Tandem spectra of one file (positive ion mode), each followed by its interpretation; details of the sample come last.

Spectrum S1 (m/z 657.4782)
strong (>30%): 59.050 [C3H7O+]
medium (5-30%): 57.034 [C3H5O+] 117.091 [C6H13O2+]
weak (<5%): 170.202 179.834 261.047 295.696 303.315 303.348 434.283 483.489
Assignment: [M+H]+ of C33H68O12, probably PPG (11), CC(O)COC(C)COC(C)COC(C)COC(C)COC(C)COC(C)COC(C)COC(C)COC(C)COC(C)CO. Likely class: Organooxygen compounds. (p = 0.90). RT = 541 s.
Ranked candidates for C33H68O12 [M+H]+: 90% PPG (11), CC(O)COC(C)COC(C)COC(C)COC(C)COC(C)COC(C)COC(C)COC(C)COC(C)COC(C)CO; 10% none of these

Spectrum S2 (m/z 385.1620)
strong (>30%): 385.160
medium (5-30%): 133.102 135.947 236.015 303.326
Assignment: Tentative composition C20H26NaO6+. This ion alone may not settle the call. RT = 542 s

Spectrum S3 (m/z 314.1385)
strong (>30%): 268.097 [C16H14NO3+ (C2H6O lost)]
medium (5-30%): 138.091 [C8H12NO+] 149.023 [C8H5O3+ from *C(=O)c1ccccc1C(=O)O] 240.102 [C15H14NO2+ (C3H6O2 lost)] 286.107 [C16H16NO4+ (C2H4 lost)] 296.128 [C18H18NO3+ (H2O lost)] 314.138 [C18H20NO4+ (precursor)]
weak (<5%): 166.123 285.099
Assignment: [M+H]+ of C18H19NO4, probably 2-[4-(Diethylamino)-2-hydroxybenzoyl]benzoic acid, CCN(CC)c1ccc(C(=O)c2ccccc2C(=O)O)c(O)c1. Likely class: Benzene and substituted derivatives. (p = 0.78). RT = 543 s.
Ranked candidates for C18H19NO4 [M+H]+: 78% 2-[4-(Diethylamino)-2-hydroxybenzoyl]benzoic acid, CCN(CC)c1ccc(C(=O)c2ccccc2C(=O)O)c(O)c1; 22% none of these

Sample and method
Source given for the study: environmental samples
Instrument: Q Exactive HF
Preparation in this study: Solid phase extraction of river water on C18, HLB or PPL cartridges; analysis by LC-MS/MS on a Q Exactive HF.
Material: river water dissolved organic matter
Extract: C18 solid phase extraction
Study: Optimization of Solid Phase Extraction for non-targeted LC-MS/MS analysis of river dissolved organic matter
Tags: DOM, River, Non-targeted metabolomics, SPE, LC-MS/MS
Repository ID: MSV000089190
